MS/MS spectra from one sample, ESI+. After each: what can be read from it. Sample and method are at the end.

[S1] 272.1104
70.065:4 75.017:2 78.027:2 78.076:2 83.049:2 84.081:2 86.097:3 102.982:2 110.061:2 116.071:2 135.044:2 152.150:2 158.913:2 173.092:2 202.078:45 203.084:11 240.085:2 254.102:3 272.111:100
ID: Composition C10H19NNaO6+; not identified further. Another ion of the same compound would help confirm this. Observed at 109 s.

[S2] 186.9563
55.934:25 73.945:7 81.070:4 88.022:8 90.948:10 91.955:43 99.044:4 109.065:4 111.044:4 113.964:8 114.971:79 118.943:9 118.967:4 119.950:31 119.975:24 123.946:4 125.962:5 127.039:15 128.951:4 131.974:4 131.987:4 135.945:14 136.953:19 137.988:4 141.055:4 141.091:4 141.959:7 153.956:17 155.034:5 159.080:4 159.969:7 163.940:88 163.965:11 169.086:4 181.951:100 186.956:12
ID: Likely inorganic or metal-containing ion. Estimated probability 0.80. Observed at 106 s.

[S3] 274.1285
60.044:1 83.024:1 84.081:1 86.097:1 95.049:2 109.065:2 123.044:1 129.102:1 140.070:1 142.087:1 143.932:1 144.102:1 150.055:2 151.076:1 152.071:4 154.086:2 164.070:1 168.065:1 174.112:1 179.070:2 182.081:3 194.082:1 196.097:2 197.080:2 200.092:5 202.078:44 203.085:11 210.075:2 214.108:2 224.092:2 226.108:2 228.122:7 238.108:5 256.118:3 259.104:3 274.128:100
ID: Ion C12H20NO6+, likely [M+H]+ of C12H19NO6; structure open. Observed at 106 s.

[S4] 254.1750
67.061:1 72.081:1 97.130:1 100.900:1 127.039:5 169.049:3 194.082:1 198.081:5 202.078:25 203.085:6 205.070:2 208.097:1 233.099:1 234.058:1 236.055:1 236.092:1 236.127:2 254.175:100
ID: Small ions: 127.039 C6H7O3+. Observed at 104 s.

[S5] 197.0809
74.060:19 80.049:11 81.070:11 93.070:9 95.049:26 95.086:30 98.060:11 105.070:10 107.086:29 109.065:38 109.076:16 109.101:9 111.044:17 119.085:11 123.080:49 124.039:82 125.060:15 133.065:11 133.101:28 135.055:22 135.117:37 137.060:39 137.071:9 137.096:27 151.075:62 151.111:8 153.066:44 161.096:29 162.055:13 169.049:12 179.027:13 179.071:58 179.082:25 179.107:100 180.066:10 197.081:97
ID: Ion C10H13O4+, likely [M+H]+ of C10H12O4; structure open. Observed at 106 s.

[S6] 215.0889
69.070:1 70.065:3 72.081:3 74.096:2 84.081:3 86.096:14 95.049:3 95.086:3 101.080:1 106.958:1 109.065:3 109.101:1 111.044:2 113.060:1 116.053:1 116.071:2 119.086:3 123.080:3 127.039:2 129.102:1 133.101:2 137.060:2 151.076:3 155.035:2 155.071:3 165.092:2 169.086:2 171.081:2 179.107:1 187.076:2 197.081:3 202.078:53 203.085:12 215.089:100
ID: Small ions: 84.081 C5H10N+, 72.081 C4H10N+, 70.065 C4H8N+. Observed at 107 s.

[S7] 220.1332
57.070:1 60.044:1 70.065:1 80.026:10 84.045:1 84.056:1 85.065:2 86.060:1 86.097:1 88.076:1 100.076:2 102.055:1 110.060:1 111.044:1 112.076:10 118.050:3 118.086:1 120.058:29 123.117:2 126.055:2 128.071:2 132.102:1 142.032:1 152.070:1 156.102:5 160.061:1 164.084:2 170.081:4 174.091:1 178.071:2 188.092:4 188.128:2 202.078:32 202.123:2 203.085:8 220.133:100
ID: Ion C13H18NO2+, likely [M+H]+ of C13H17NO2; structure open. Estimated probability 0.70. Observed at 104 s.
Fragment ions: 220.133 C13H18NO2+ (precursor) | 202.123 C13H16NO+ loss of H2O | 156.102 C8H14NO2+ loss of C5H4 | 128.071 C6H10NO2+ loss of C7H8 | 126.055 C6H8NO2+ loss of C7H10 | 123.117 C9H15+ loss of C4H3NO2 | 120.058 C8H8O+• | 112.076 C6H10NO+ | 111.044 C6H7O2+ | 100.076 C5H10NO+ | 86.060 C4H8NO+ | 85.065 C5H9O+ | 80.026 C5H4O+• | 60.044 C2H6NO+

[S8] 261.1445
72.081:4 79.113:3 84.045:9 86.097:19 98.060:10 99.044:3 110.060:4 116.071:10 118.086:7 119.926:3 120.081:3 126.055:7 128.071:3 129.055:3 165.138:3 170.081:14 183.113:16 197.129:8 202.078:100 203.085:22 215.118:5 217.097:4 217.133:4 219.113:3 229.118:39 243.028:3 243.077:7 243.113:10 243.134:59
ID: Ion C11H21N2O5+, likely [M+H]+ of C11H20N2O5; structure open. Likely class: Carboxylic acids and derivatives. Estimated probability 0.97. Observed at 110 s.
Fragment ions: 243.134 C11H19N2O4+ loss of H2O | 229.118 C10H17N2O4+ loss of CH4O | 197.129 C10H17N2O2+ loss of CH2O2 + H2O | 183.113 C9H15N2O2+ loss of C2H6O3 | 170.081 C8H12NO3+ loss of C3H9NO2 | 126.055 C6H8NO2+ | 118.086 C5H12NO2+ | 116.071 C5H10NO2+ | 98.060 C5H8NO+ | 86.097 C5H12N+ | 84.045 C4H6NO+

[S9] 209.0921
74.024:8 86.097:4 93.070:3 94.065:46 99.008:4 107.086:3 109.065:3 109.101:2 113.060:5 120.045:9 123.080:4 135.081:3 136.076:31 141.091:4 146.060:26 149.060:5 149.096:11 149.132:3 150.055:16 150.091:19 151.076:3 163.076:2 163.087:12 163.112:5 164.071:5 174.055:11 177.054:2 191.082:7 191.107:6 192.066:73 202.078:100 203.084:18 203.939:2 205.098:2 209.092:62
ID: Composition C10H13N2O3+; not identified further. Estimated probability 1.00. Observed at 105 s.
Fragment ions: 209.092 C10H13N2O3+ (precursor) | 192.066 C10H10NO3+ loss of NH3 | 191.082 C10H11N2O2+ loss of H2O | 174.055 C10H8NO2+ loss of H2O + NH3 | 164.071 C9H10NO2+ loss of CH3NO | 163.087 C9H11N2O+ loss of CH2O2 | 150.091 C9H12NO+ loss of CHNO2 | 150.055 C8H8NO2+ loss of C2H5NO | 149.060 C9H9O2+ loss of CH4N2O | 146.060 C9H8NO+ loss of CH5NO2 | 136.076 C8H10NO+ loss of C2H3NO2 | 123.080 C8H11O+ loss of C2H2N2O2 | 120.045 C7H6NO+ loss of C3H7NO2 | 113.060 C6H9O2+ loss of C4H4N2O | 94.065 C6H8N+ | 74.024 C2H4NO2+

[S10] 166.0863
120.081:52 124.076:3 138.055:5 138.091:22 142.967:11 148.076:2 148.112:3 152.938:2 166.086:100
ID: [M+H]+ of C9H11NO2; best candidate, uncertain: Phenylalanine, NC(Cc1ccccc1)C(=O)O. Estimated probability 0.58. Observed at 109 s.
Chance of each structure for C9H11NO2 [M+H]+: 0.58 Phenylalanine, NC(Cc1ccccc1)C(=O)O | 0.42 none of these
Fragment ions: 166.086 C9H12NO2+ (precursor) | 148.076 C9H10NO+ loss of H2O | 138.091 C8H12NO+ loss of CO | 138.055 C7H8NO2+ loss of C2H4 | 124.076 C7H10NO+ loss of C2H2O | 120.081 C8H10N+ loss of CH2O2

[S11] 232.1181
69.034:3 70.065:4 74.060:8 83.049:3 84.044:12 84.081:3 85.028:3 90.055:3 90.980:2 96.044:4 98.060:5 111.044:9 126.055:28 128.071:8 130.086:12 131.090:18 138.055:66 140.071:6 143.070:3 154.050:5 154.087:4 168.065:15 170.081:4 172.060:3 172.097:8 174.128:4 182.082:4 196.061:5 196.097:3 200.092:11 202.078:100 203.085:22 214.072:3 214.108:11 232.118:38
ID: Ion formula probably C10H18NO5+. Estimated probability 0.56. Observed at 105 s.
Fragment ions: 232.118 C10H18NO5+ (precursor) | 214.108 C10H16NO4+ loss of H2O | 200.092 C9H14NO4+ loss of CH4O | 182.082 C9H12NO3+ loss of CH6O2 | 172.097 C8H14NO3+ loss of C2H4O2 | 168.065 C8H10NO3+ loss of C2H8O2 | 154.087 C8H12NO2+ loss of C2H6O3 | 154.050 C7H8NO3+ loss of C3H10O2 | 140.071 C7H10NO2+ loss of C3H8O3 | 138.055 C7H8NO2+ loss of C3H10O3 | 130.086 C6H12NO2+ | 128.071 C6H10NO2+ | 126.055 C6H8NO2+ | 111.044 C6H7O2+ | 98.060 C5H8NO+ | 96.044 C5H6NO+ | 84.044 C4H6NO+ | 74.060 C3H8NO+

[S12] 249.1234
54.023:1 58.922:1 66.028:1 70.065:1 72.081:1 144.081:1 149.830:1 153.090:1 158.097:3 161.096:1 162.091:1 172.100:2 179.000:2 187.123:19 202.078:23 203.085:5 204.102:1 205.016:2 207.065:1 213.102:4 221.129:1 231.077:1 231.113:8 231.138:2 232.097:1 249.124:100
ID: Ion formula probably C13H17N2O3+. Estimated probability 0.60. Observed at 110 s.
Fragment ions: 249.124 C13H17N2O3+ (precursor) | 232.097 C13H14NO3+ loss of NH3 | 231.113 C13H15N2O2+ loss of H2O | 221.129 C12H17N2O2+ loss of CO | 213.102 C13H13N2O+ loss of 2 H2O | 187.123 C12H15N2+ loss of CH2O3 | 162.091 C10H12NO+ loss of C3H5NO2 | 161.096 C11H13O+ loss of C2H4N2O2 | 158.097 C11H12N+ loss of C2H5NO3 | 144.081 C10H10N+

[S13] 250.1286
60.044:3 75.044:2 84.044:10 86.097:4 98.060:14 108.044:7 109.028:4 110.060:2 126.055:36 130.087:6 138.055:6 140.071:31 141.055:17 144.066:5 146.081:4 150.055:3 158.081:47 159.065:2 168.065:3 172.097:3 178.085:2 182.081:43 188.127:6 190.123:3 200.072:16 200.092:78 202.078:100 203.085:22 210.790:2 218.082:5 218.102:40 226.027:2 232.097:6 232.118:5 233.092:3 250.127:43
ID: Ion C10H20NO6+, likely [M+H]+ of C10H19NO6; structure open. Likely class: Organooxygen compounds. Estimated probability 0.97. Observed at 109 s.
Chance of each structure for C10H19NO6 [M+H]+: 0.08 COCC1OC(OC)C(NC(C)=O)C(O)C1O | 0.07 COC1OC(CO)C(OC)C(O)C1NC(C)=O | 0.85 none of these
Fragment ions: 250.127 C10H20NO6+ (precursor) | 232.118 C10H18NO5+ loss of H2O | 218.102 C9H16NO5+ loss of CH4O | 200.092 C9H14NO4+ loss of CH6O2 | 182.081 C9H12NO3+ loss of CH8O3 | 158.081 C7H12NO3+ loss of C3H8O3 | 146.081 C6H12NO3+ | 144.066 C6H10NO3+ | 141.055 C7H9O3+ | 140.071 C7H10NO2+ | 138.055 C7H8NO2+ | 130.087 C6H12NO2+ | 126.055 C6H8NO2+ | 109.028 C6H5O2+ | 108.044 C6H6NO+ | 98.060 C5H8NO+ | 86.097 C5H12N+ | 84.044 C4H6NO+

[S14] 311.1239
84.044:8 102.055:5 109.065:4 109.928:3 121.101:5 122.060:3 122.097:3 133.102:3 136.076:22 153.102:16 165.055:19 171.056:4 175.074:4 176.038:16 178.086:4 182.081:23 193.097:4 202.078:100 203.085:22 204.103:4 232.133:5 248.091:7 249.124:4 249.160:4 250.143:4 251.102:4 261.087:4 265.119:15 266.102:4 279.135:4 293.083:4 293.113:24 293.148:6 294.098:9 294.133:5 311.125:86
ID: Composition C14H19N2O6+; not identified further. Likely class: Carboxylic acids and derivatives. Estimated probability 1.00. Observed at 111 s.
Fragment ions: 311.125 C14H19N2O6+ (precursor) | 293.113 C14H17N2O5+ loss of H2O | 266.102 C13H16NO5+ loss of CH3NO | 265.119 C13H17N2O4+ loss of CH2O2 | 251.102 C12H15N2O4+ loss of C2H4O2 | 249.124 C13H17N2O3+ loss of CH2O3 | 248.091 C13H14NO4+ loss of CH5NO2 | 204.103 C12H14NO2+ | 182.081 C9H12NO3+ | 178.086 C10H12NO2+ | 165.055 C9H9O3+ | 153.102 C8H13N2O+ | 136.076 C8H10NO+ | 121.101 C9H13+ | 109.065 C7H9O+ | 102.055 C4H8NO2+ | 84.044 C4H6NO+

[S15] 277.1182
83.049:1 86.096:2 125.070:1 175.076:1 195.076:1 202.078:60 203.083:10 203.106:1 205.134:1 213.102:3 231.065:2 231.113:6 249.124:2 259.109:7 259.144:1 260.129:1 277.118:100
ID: Ion formula probably C14H17N2O4+. Observed at 108 s.

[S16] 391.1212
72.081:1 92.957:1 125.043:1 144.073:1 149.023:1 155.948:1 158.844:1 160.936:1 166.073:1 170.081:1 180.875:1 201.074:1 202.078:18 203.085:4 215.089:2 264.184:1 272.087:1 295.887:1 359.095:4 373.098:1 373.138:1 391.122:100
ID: Losses from the precursor: CH4O to 359.095, C6H8O6 to 215.089. Observed at 109 s.

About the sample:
Listed for the study as a whole: Synechococcus, environmental samples
Instrument: Orbitrap Exploris 480
Study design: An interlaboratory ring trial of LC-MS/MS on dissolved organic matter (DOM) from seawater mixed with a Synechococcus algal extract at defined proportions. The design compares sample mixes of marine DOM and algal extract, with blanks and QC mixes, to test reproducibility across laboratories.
Run details: material: DOM extract with medium algal extract (15 ug); method: Pos mode, MS2, Orbitrap Exploris 480, C18
Study: DOM Interlab Ring Trial LCMS - Lab 26
